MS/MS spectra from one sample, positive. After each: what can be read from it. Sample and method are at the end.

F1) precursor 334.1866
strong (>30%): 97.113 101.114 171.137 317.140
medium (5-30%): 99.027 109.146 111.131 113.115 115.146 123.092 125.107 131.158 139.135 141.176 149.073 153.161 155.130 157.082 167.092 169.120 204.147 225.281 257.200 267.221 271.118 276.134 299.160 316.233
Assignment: Small ions: 125.107 C7H13N2+, 123.092 C7H11N2+. Formula: undetermined. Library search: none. RT = 1.1 min

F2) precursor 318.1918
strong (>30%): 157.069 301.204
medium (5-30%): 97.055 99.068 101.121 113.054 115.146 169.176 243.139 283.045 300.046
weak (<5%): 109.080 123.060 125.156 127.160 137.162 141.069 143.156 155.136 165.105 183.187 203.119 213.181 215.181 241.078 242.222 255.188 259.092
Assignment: Composition C15H28NO6+; not identified further. This scan alone may not settle the call. Much of the strong signal is not assigned to this ion. RT = 0.3 min

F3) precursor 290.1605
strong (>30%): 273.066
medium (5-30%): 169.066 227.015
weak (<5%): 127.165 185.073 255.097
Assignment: Composition C13H24NO6+; not identified further. This scan alone may not settle the call. Much of the strong signal is not assigned to this ion. RT = 1.0 min

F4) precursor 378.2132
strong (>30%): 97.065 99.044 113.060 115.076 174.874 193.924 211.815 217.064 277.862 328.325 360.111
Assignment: Best ion formula, uncertain: C17H32NO8+. RT = 0.7 min.
Peaks:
97.065 = C6H9O+
99.044 = C5H7O2+
113.060 = C6H9O2+
115.076 = C6H11O2+

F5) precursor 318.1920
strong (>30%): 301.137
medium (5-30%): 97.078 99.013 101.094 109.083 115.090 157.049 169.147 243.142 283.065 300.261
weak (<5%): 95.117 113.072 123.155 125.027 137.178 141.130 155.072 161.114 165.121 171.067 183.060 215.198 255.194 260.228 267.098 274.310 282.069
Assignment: Composition C15H28NO6+; not identified further. This scan alone may not settle the call. Much of the strong signal is not assigned to this ion. RT = 0.7 min

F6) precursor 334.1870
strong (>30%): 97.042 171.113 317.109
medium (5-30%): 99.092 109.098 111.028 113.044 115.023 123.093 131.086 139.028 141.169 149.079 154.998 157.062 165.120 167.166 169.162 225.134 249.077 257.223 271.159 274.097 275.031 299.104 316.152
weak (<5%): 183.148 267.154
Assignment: Small ions: 131.086 C10H11+, 123.093 C7H11N2+, 99.092 C5H11N2+. Formula: undetermined. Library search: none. RT = 0.1 min

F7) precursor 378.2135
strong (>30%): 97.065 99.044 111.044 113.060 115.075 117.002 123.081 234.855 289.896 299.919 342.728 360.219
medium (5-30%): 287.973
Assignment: Best ion formula, uncertain: C17H32NO8+. This scan alone may not settle the call. RT = 1.3 min.
Peaks:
97.065 = C6H9O+
99.044 = C5H7O2+
111.044 = C6H7O2+
113.060 = C6H9O2+
115.075 = C6H11O2+
123.081 = C8H11O+

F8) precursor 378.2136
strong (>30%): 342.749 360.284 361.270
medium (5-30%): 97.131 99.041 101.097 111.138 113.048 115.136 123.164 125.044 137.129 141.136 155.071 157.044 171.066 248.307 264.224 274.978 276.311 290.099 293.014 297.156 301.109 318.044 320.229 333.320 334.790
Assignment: Small ions: 171.066 C8H11O4+, 155.071 C8H11O3+, 101.097 C6H13O+. Formula: undetermined. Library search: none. RT = 0.1 min

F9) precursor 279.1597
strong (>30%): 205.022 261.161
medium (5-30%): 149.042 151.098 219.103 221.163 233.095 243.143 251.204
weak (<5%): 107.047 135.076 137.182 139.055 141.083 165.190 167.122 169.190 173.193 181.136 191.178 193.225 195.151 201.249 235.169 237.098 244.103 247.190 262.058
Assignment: Composition C16H23O4+; not identified further. This scan alone may not settle the call. Much of the strong signal is not assigned to this ion. RT = 0.2 min

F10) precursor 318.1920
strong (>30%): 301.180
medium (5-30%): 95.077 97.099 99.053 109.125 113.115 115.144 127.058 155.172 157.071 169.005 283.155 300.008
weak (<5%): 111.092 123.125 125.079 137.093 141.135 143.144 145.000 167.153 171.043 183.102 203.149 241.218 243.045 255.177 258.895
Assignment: Composition C15H28NO6+; not identified further. This scan alone may not settle the call. Much of the strong signal is not assigned to this ion. RT = 0.1 min

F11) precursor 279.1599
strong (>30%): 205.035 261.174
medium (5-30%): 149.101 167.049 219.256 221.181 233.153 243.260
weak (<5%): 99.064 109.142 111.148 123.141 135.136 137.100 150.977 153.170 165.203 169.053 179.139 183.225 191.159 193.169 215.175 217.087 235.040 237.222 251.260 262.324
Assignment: Composition C16H23O4+; not identified further. This scan alone may not settle the call. Much of the strong signal is not assigned to this ion. RT = 1.4 min

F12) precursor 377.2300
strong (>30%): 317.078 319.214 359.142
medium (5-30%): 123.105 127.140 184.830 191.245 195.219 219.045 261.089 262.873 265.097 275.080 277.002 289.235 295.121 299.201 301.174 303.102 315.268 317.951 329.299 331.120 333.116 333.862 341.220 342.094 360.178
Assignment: Best ion formula, uncertain: C20H34NaO5+. This scan alone may not settle the call. Much of the strong signal is not assigned to this ion. RT = 1.1 min

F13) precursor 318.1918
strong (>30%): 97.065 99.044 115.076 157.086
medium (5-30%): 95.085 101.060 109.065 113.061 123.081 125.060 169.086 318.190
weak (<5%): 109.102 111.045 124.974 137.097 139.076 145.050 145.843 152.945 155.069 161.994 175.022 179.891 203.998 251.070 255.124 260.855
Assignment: Likely formula C15H24O6 ([M+NH4]+, ion C15H28NO6+). RT = 0.3 min.
Structure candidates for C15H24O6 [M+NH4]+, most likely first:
11% CC=COC1C(C2COC(C)(C)O2)OC2OC(C)(C)OC21
89% none of these
Peaks:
95.085 = C7H11+
97.065 = C6H9O+
99.044 = C5H7O2+
101.060 = C5H9O2+
109.065 = C7H9O+
109.102 = C8H13+
113.061 = C6H9O2+
115.076 = C6H11O2+
123.081 = C8H11O+
125.060 = C7H9O2+
157.086 = C8H13O3+
169.086 = C9H13O3+
255.124 = C13H19O5+ loss of C2H9NO
318.190 = precursor

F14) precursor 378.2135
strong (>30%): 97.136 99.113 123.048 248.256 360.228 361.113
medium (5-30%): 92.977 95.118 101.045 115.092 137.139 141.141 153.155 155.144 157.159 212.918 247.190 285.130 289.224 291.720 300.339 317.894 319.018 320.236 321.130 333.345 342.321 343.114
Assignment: Best ion formula, uncertain: C17H32NO8+. This scan alone may not settle the call. Much of the strong signal is not assigned to this ion. RT = 0.5 min

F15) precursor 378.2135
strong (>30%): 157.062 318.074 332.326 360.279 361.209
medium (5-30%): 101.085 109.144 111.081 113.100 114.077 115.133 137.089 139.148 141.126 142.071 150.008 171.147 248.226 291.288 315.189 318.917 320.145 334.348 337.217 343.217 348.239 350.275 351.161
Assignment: Best ion formula, uncertain: C17H32NO8+. This scan alone may not settle the call. RT = 1.3 min

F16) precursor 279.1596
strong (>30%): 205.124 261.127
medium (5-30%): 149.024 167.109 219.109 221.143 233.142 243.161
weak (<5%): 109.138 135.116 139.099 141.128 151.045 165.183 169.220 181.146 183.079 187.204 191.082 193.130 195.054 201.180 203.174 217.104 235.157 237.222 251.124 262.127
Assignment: Composition C16H23O4+; not identified further. This scan alone may not settle the call. Much of the strong signal is not assigned to this ion. RT = 1.0 min

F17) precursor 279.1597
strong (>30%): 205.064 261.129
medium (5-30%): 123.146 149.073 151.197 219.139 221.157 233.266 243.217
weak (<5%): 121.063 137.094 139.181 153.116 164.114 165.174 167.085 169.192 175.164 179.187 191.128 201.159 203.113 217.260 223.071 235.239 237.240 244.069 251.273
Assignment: Composition C16H23O4+; not identified further. This scan alone may not settle the call. Much of the strong signal is not assigned to this ion. RT = 0.4 min

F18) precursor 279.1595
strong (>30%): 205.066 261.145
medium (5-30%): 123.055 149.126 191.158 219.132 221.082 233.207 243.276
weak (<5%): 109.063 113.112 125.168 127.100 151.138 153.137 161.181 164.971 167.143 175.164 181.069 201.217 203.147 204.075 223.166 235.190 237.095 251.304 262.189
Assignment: Best ion formula, uncertain: C16H23O4+. Much of the strong signal is not assigned to this ion. RT = 0.6 min

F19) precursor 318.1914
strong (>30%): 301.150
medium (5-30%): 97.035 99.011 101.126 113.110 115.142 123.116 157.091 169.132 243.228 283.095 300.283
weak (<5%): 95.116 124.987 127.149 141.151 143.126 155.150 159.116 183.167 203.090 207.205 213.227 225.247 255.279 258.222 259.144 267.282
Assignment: Composition C15H28NO6+; not identified further. This scan alone may not settle the call. RT = 1.1 min

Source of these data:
MS platform: LTQ Velos ETD
Study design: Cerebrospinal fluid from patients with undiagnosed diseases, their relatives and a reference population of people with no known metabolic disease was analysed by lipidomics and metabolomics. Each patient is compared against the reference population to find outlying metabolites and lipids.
Run type: pooled QC
Method: LC-MS/MS lipidomics, positive mode
Data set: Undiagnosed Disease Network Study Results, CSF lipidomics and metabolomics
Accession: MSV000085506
